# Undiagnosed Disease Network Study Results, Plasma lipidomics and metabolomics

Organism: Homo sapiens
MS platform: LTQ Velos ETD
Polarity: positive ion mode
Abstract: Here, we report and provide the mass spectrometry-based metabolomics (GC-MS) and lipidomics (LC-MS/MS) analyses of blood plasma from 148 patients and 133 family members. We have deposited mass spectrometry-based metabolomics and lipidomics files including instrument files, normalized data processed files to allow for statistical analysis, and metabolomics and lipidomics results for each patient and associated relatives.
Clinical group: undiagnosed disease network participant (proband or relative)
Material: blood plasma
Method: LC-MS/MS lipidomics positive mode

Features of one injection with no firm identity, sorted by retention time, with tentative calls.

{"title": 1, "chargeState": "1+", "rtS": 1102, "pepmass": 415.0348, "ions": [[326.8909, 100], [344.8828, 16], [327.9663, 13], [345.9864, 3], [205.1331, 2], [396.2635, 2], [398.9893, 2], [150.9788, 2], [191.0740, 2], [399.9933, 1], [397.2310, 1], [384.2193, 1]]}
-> Likely inorganic or metal-containing ion. Confidence 0.65.

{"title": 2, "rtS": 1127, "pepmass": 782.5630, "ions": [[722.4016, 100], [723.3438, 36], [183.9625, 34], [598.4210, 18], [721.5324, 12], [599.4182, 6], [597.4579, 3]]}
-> Tentative composition C44H81NO8P+. This scan alone may not settle the call. Much of the strong signal is not assigned to this ion.

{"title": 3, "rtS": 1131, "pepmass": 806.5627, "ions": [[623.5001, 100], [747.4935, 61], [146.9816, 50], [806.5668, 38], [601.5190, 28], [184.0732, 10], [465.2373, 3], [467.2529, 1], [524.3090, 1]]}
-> Probably PC 36:3, C44H82NO8P, as [M+Na]+. Confidence 0.84.
Assigned peaks: 146.9816 C2H5NaO4P+ | 601.5190 C39H69O4+ | 747.4935 C41H73NaO8P+ (C3H9N lost) | 806.5668 precursor

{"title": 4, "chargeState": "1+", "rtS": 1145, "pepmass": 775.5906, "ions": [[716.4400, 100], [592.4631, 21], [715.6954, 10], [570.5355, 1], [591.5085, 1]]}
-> Tentative composition C42H84N2O8P+. Another ion of the same compound would help confirm this. Much of the strong signal is not assigned to this ion.

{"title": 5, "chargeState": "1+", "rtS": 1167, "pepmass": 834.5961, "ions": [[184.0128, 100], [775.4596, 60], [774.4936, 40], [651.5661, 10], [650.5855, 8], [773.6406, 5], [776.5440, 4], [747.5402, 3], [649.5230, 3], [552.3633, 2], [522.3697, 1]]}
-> Tentative composition C48H85NO8P+. This scan alone may not settle the call.

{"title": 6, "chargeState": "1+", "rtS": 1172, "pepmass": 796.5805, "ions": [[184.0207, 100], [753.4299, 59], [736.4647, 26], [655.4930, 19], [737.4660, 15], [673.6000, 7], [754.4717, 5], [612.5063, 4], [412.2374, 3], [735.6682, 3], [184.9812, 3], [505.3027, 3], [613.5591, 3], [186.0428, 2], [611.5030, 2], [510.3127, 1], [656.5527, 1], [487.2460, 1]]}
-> Tentative composition C45H83NO8P+. This scan alone may not settle the call.

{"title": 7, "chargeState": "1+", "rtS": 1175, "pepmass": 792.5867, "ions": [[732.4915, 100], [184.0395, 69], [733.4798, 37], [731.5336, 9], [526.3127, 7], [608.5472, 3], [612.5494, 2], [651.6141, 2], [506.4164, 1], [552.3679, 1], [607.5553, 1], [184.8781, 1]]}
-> Composition C46H83NO7P+; not identified further. Much of the strong signal is not assigned to this ion.

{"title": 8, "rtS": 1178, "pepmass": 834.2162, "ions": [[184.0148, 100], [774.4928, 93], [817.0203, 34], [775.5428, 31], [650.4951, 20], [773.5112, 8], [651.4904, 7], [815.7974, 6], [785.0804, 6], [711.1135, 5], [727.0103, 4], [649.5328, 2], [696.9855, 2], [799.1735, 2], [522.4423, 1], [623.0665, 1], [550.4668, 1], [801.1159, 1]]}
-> Likely siloxane background ion. This scan alone may not settle the call. Confidence 0.93.

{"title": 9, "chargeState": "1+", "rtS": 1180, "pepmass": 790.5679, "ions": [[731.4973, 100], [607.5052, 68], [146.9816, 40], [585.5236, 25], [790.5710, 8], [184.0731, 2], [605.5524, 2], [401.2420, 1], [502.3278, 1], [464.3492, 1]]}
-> C44H82NNaO7P+; most likely C44H82NO7P as [M+Na]+. No structure assigned. Class: Glycerophospholipids. Confidence 0.75.
Assigned peaks: 146.9816 C2H5NaO4P+ | 585.5236 C39H69O3+ | 731.4973 C41H73NaO7P+ (C3H9N lost) | 790.5710 precursor

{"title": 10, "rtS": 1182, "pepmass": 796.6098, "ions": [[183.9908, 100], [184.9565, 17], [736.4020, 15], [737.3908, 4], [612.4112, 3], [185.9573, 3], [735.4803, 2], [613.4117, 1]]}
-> Tentative composition C46H85NO7P+. What was isolated is the M+2 isotope of that ion. Confidence 0.53.

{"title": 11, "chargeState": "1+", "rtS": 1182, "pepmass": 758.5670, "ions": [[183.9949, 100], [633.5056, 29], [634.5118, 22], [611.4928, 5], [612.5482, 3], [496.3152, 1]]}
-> C42H81NO8P+; most likely C42H80NO8P as [M+H]+. No structure assigned. This scan alone may not settle the call. Confidence 0.73.

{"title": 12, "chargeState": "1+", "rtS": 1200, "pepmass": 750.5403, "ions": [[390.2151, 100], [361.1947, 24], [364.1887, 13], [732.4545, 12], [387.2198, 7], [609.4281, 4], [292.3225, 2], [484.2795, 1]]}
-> Tentative composition C43H77NO7P+. This scan alone may not settle the call. Confidence 0.75.
Assigned peaks: 361.1947 C28H25+

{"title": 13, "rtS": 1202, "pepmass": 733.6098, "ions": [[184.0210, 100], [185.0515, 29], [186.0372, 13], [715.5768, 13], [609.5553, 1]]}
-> Tentative composition C41H84N2O6P+. What was isolated is the M+2 isotope of that ion.

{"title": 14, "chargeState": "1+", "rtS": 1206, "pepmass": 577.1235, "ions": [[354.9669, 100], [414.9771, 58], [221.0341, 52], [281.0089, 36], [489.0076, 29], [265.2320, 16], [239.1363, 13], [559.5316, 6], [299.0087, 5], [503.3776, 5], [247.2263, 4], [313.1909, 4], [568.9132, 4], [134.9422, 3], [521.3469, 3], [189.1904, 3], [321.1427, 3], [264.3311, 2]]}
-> Likely siloxane background ion. This scan alone may not settle the call. Confidence 0.93.

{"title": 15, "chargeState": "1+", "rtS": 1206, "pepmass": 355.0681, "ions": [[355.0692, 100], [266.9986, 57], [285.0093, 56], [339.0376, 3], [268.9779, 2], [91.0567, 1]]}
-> Likely siloxane background ion. Confidence 0.95.

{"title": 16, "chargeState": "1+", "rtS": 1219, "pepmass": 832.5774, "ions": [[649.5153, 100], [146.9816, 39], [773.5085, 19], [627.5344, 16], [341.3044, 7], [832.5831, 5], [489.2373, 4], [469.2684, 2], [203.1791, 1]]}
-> A weak lead: PC 38:4, C46H84NO8P, [M+Na]+. Confidence 0.50.
Assigned peaks: 146.9816 C2H5NaO4P+ | 341.3044 C21H41O3+ | 489.2373 C25H39NaO6P+ | 627.5344 C41H71O4+ | 773.5085 C43H75NaO8P+ (C3H9N lost) | 832.5831 precursor

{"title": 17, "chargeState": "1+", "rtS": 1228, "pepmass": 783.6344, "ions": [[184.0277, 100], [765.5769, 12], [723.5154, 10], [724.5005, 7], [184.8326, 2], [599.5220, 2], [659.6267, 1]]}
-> Probably SM 40:3;O2, C45H87N2O6P, as [M+H]+. This scan alone may not settle the call. Confidence 0.78.
Assigned peaks: 184.0277 C8H9O3P+•

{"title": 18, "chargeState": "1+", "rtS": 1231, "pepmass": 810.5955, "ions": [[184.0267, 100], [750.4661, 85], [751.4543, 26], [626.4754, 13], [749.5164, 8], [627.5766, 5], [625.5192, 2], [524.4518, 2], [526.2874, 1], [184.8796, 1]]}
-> Tentative composition C46H85NO8P+.

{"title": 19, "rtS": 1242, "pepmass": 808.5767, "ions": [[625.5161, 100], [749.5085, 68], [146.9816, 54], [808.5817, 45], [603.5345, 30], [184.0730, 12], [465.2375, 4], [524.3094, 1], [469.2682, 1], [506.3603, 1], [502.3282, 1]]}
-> Tentative composition C44H84NNaO8P+. Class: Glycerophospholipids. Confidence 0.64.
Assigned peaks: 146.9816 C2H5NaO4P+ | 603.5345 C39H71O4+ | 749.5085 C41H75NaO8P+ (C3H9N lost) | 808.5817 precursor

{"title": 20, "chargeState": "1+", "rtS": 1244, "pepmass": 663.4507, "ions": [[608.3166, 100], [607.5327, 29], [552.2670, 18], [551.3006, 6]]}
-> Composition C42H64O4P+; not identified further. This scan alone may not settle the call. Much of the strong signal is not assigned to this ion.

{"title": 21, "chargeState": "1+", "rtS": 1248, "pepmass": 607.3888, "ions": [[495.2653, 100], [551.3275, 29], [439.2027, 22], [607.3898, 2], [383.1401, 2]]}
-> C38H56O4P+; most likely C38H55O4P as [M+H]+. No structure assigned. Class: Organic phosphoric acids and derivatives. Confidence 0.88.
Assigned peaks: 439.2027 C26H32O4P+ | 495.2653 C30H40O4P+ | 551.3275 C34H48O4P+ (C4H8 lost) | 607.3898 precursor
Possible structures for C38H55O4P [M+H]+ (probability): CC(C)(C)c1ccc(OP(=O)(Oc2ccc(C(C)(C)C)cc2C(C)(C)C)Oc2ccc(C(C)(C)C)cc2C(C)(C)C)cc1 (in silico) (0.16) | (2-tert-butylphenyl) bis(2,4-ditert-butylphenyl) phosphate, CC(C)(C)c1ccc(OP(=O)(Oc2ccccc2C(C)(C)C)Oc2ccc(C(C)(C)C)cc2C(C)(C)C)c(C(C)(C)C)c1 (0.04) | none of these (0.80)

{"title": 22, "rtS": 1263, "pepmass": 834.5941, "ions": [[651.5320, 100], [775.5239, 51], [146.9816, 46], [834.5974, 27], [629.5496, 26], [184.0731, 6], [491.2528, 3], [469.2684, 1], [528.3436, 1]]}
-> Tentative composition C46H86NNaO8P+. Class: Glycerophospholipids. Confidence 0.59.
Assigned peaks: 146.9816 C2H5NaO4P+ | 775.5239 C43H77NaO8P+ (C3H9N lost) | 834.5974 precursor

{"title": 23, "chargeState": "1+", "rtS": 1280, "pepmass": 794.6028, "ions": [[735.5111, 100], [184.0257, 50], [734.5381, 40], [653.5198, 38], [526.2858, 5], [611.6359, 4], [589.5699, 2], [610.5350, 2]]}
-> Tentative composition C46H85NO7P+. This scan alone may not settle the call. Much of the strong signal is not assigned to this ion.

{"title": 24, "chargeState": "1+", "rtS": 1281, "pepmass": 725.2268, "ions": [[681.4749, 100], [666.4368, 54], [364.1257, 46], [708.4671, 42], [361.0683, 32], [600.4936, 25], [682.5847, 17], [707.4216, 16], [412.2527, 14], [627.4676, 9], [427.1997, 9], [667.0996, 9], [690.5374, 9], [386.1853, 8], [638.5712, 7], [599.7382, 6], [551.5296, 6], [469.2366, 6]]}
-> Tentative composition C33H41O18+. This scan alone may not settle the call. Much of the strong signal is not assigned to this ion.

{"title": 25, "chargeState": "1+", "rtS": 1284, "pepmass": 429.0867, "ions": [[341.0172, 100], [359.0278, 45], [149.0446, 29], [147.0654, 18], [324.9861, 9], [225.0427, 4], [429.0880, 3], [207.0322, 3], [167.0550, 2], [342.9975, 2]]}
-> Likely siloxane background ion. Confidence 0.95.
